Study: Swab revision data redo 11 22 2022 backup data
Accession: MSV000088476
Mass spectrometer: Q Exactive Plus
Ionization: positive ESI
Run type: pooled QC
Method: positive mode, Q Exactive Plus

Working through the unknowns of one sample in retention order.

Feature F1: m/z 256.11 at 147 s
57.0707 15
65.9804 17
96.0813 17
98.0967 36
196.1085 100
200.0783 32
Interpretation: Small ions: 98.0967 C6H12N+, 96.0813 C6H10N+, 57.0707 C4H9+.

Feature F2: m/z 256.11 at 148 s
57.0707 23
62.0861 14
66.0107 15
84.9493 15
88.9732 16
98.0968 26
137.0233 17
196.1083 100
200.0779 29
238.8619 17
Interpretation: Small ions: 98.0968 C6H12N+, 57.0707 C4H9+.

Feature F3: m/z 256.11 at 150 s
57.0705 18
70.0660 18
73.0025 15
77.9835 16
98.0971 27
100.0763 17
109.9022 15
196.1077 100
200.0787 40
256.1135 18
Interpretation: Small ions: 98.0971 C6H12N+, 70.0660 C4H8N+, 57.0705 C4H9+.

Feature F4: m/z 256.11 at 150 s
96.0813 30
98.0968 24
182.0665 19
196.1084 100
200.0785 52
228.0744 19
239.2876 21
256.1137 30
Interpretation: Small ions: 98.0968 C6H12N+, 96.0813 C6H10N+.

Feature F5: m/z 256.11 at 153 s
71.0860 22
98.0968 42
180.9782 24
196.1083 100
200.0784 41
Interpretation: Small ions: 98.0968 C6H12N+, 71.0860 C5H11+.

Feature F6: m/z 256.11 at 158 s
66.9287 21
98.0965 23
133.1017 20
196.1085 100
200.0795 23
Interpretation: Small ions: 133.1017 C10H13+, 98.0965 C6H12N+.

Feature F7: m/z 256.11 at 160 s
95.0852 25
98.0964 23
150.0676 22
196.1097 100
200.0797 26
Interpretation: Small ions: 98.0964 C6H12N+, 95.0852 C7H11+.

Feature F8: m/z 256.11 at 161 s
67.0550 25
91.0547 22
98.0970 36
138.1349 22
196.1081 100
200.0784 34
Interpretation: Small ions: 98.0970 C6H12N+, 91.0547 C7H7+, 67.0550 C5H7+.
